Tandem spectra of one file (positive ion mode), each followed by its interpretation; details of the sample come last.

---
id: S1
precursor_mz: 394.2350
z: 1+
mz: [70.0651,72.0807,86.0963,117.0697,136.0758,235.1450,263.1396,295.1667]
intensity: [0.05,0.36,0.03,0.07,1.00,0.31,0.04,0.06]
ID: [M+H]+ of C20H31N3O5; a weak lead is Tyr-Val-Leu, CC(C)CC(NC(=O)C(NC(=O)C(N)Cc1ccc(O)cc1)C(C)C)C(=O)O or something close to it. Eluted at 3.9 min.
Chance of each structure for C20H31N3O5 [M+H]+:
  0.25 Tyr-Val-Leu, CC(C)CC(NC(=O)C(NC(=O)C(N)Cc1ccc(O)cc1)C(C)C)C(=O)O
  0.07 Tyr-Val-Ile, CCC(C)C(NC(=O)C(NC(=O)C(N)Cc1ccc(O)cc1)C(C)C)C(=O)O
  0.68 not listed
Peak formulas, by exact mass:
  263.1396 C14H19N2O3+
  235.1450 C13H19N2O2+
  136.0758 C8H10NO+
  117.0697 C9H9+
  72.0807 C4H10N+
  70.0651 C4H8N+

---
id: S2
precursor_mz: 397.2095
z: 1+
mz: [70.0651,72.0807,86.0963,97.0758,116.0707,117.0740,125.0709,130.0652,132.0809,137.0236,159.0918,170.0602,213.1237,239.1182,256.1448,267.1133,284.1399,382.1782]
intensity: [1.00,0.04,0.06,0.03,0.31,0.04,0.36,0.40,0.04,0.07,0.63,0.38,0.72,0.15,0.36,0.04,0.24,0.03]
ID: Likely formula C18H28N4O6 ([M+H]+, ion C18H29N4O6+). Class: Polypeptides. A better scan would help confirm this. Eluted at 3.9 min.
Chance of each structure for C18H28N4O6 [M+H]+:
  0.12 CC(C)CC(NC(=O)CNC(=O)C1CCC(=O)N1)C(=O)N1CCCC1C(=O)O (in silico)
  0.05 CCC(C)C(NC(=O)CNC(=O)C1CCC(=O)N1)C(=O)N1CCCC1C(=O)O (in silico)
  0.83 not listed
Peak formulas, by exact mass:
  284.1399 C16H18N3O2+
  256.1448 C15H18N3O+
  239.1182 C15H15N2O+
  213.1237 C10H17N2O3+
  170.0602 C11H8NO+
  159.0918 C10H11N2+
  137.0236 C7H5O3+
  130.0652 C9H8N+
  125.0709 C6H9N2O+
  116.0707 C5H10NO2+
  86.0963 C5H12N+
  70.0651 C4H8N+

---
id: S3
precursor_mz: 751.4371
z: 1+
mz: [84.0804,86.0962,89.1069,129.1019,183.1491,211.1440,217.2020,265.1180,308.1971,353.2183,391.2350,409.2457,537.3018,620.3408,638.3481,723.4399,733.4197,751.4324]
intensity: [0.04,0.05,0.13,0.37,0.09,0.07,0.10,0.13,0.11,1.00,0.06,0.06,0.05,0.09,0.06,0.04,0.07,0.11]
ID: Likely formula C35H58N8O10 ([M+H]+, ion C35H59N8O10+). A better scan would help confirm this. Eluted at 4.0 min.
Peak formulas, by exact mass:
  751.4324 C35H59N8O10+ (precursor)
  638.3481 C29H48N7O9+
  537.3018 C25H41N6O7+
  308.1971 C16H26N3O3+
  265.1180 C13H17N2O4+
  217.2020 C10H25N4O+
  211.1440 C11H19N2O2+
  183.1491 C10H19N2O+
  129.1019 C6H13N2O+
  89.1069 C4H13N2+
  86.0962 C5H12N+
  84.0804 C5H10N+

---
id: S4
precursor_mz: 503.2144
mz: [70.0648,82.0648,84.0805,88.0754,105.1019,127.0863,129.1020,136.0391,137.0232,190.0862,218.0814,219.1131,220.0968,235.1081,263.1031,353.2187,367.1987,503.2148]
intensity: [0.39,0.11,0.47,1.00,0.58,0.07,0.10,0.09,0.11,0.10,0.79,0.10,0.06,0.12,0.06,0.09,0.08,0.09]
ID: Low-mass fragments fit 129.1020 C6H13N2O+, 105.1019 C4H13N2O+, 88.0754 C4H10NO+, 84.0805 C5H10N+, 82.0648 C5H8N+, 70.0648 C4H8N+. Often a marker: 84.0805 (lysine or pipecolate immonium), 70.0648 (proline immonium); isomers are possible. Ranked ion formulas (unconfirmed): C24H31N4O8+ (score 0.28, explains 100%). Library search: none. Eluted at 4.0 min.

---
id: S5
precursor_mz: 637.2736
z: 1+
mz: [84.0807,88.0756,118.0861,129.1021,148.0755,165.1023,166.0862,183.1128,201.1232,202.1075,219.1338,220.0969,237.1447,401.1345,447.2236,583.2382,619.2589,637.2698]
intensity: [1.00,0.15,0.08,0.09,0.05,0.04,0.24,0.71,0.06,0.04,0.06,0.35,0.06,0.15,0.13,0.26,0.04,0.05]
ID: Low-mass fragments fit 129.1021 C6H13N2O+, 118.0861 C5H12NO2+, 88.0756 C4H10NO+, 84.0807 C5H10N+. Often a marker: 84.0807 (lysine or pipecolate immonium); isomers are possible. Ranked ion formulas (unconfirmed): C35H39F2N2O7+ (score 0.36, explains 100%). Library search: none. Eluted at 4.0 min.

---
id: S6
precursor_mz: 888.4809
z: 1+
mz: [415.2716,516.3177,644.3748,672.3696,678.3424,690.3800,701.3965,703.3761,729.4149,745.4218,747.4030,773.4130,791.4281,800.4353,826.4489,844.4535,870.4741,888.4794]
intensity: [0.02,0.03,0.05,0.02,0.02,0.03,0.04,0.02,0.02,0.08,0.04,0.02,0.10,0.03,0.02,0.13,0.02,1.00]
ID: Likely formula C40H67N9O12 ([M+Na]+, ion C40H67N9NaO12+). Class: Polypeptides. This ion alone may not settle the call. Eluted at 4.0 min.
Peak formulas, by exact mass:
  888.4794 C40H67N9NaO12+ (precursor)
  773.4130 C35H58N8NaO10+

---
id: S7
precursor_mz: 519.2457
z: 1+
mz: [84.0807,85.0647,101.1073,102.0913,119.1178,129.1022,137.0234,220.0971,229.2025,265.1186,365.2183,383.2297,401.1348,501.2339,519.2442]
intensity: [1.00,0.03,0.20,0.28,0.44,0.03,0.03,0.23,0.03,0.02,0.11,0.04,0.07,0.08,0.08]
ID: Low-mass fragments fit 119.1178 C5H15N2O+, 102.0913 C5H12NO+, 101.1073 C5H13N2+, 84.0807 C5H10N+. Often a marker: 84.0807 (lysine or pipecolate immonium); isomers are possible. Ranked ion formulas (unconfirmed): C25H35N4O8+ (score 0.31, explains 100%). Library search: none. Eluted at 4.0 min.

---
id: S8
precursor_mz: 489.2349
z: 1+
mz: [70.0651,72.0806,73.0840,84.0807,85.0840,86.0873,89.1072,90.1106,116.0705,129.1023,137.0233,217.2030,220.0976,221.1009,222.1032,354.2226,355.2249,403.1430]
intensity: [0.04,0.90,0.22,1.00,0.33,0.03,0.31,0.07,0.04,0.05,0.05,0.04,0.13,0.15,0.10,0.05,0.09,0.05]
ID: [M+H]+ of C24H32N4O7; best candidate, uncertain: Cepaciachelin, NCCCCNC(=O)C(CCCCNC(=O)c1cccc(O)c1O)NC(=O)c1cccc(O)c1O. Class: Benzene and substituted derivatives. Eluted at 4.1 min.
Chance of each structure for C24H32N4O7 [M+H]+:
  0.69 Cepaciachelin, NCCCCNC(=O)C(CCCCNC(=O)c1cccc(O)c1O)NC(=O)c1cccc(O)c1O
  0.31 not listed
Peak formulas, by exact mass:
  222.1032 C14H12N3+
  220.0976 C12H14NO3+
  217.2030 C10H25N4O+
  137.0233 C7H5O3+
  129.1023 C6H13N2O+
  89.1072 C4H13N2+
  84.0807 C5H10N+
  72.0806 C4H10N+

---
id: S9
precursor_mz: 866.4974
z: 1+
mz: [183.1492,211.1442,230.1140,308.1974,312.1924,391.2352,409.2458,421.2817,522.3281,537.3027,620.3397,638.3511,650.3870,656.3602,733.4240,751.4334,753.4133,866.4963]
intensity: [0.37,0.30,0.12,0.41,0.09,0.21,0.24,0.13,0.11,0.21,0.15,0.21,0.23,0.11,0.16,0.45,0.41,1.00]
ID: [M+H]+ of C40H67N9O12; a weak lead is CCC(C)C(N)C(=O)N1CCCC1C(=O)N1CCCC1C(=O)NC(CC(C)C)C(=O)NC(C(=O)NC(CCC(N)=O)C(=O)NC(C(=O)N1CCCC1C(=O)O)C(C)O)C(C)O or something close to it. Class: Polypeptides. Eluted at 4.1 min.
Chance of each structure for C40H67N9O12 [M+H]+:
  0.12 CCC(C)C(N)C(=O)N1CCCC1C(=O)N1CCCC1C(=O)NC(CC(C)C)C(=O)NC(C(=O)NC(CCC(N)=O)C(=O)NC(C(=O)N1CCCC1C(=O)O)C(C)O)C(C)O
  0.88 not listed
Peak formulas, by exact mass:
  866.4963 C40H68N9O12+ (precursor)
  753.4133 C34H57N8O11+
  751.4334 C35H59N8O10+
  308.1974 C16H26N3O3+
  211.1442 C11H19N2O2+
  183.1492 C10H19N2O+

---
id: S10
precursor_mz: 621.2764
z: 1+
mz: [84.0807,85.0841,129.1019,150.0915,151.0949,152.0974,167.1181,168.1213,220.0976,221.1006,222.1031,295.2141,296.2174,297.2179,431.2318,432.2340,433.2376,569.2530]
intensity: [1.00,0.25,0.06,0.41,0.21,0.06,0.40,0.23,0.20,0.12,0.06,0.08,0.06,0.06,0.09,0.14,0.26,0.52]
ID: Low-mass fragments fit 167.1181 C9H15N2O+, 150.0915 C9H12NO+, 84.0807 C5H10N+. Often a marker: 84.0807 (lysine or pipecolate immonium); isomers are possible. Formula: undetermined. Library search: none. Eluted at 4.1 min.

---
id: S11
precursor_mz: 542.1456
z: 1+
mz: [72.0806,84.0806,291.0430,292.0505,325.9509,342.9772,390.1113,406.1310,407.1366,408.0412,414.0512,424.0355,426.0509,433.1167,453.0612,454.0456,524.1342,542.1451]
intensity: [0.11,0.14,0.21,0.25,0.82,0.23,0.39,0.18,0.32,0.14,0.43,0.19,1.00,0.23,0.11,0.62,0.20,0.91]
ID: Precursor loses H2O to 524.1342. Low-mass fragments fit 84.0806 C5H10N+, 72.0806 C4H10N+. Formula: undetermined. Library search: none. Eluted at 4.1 min.

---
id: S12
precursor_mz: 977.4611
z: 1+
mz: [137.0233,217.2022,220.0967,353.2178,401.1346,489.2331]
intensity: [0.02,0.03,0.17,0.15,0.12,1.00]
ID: Likely formula C24H32N4O7 ([2M+H]+, ion C48H65N8O14+). This ion alone may not settle the call. Eluted at 4.1 min.
Peak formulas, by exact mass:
  220.0967 C12H14NO3+

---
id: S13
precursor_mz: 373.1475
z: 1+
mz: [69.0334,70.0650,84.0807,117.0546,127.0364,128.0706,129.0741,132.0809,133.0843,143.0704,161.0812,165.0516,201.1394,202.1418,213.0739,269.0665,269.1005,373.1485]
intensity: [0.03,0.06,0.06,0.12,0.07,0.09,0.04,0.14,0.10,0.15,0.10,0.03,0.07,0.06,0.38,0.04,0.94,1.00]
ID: Low-mass fragments fit 143.0704 C7H11O3+, 132.0809 C9H10N+, 128.0706 C6H10NO2+, 117.0546 C5H9O3+, 84.0807 C5H10N+, 70.0650 C4H8N+. Formula: undetermined. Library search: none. Eluted at 4.1 min.

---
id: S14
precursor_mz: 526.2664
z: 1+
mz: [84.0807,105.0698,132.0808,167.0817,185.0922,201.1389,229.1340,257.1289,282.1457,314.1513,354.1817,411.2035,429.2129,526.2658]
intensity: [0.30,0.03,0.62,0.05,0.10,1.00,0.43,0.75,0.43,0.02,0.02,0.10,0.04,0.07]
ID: Low-mass fragments fit 167.0817 C8H11N2O2+, 132.0808 C9H10N+, 84.0807 C5H10N+. Often a marker: 84.0807 (lysine or pipecolate immonium); isomers are possible. Ranked ion formulas (unconfirmed): C27H36N5O6+ (score 0.10, explains 100%). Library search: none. Eluted at 4.2 min.

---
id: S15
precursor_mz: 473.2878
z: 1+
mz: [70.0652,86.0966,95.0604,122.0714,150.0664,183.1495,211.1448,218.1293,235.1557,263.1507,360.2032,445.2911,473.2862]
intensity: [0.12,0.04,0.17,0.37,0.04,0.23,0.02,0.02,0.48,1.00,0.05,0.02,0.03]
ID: Low-mass fragments fit 122.0714 C6H8N3+, 95.0604 C5H7N2+, 70.0652 C4H8N+. Ranked ion formulas (unconfirmed): C24H37N6O4+ (score 0.15, explains 100%). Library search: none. Eluted at 4.2 min.

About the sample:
Species: Burkholderia
MS platform: Orbitrap ID-X
Method: Orbitrap ID-X LC-MS/MS
Medium: M9
Extract: butanol
Data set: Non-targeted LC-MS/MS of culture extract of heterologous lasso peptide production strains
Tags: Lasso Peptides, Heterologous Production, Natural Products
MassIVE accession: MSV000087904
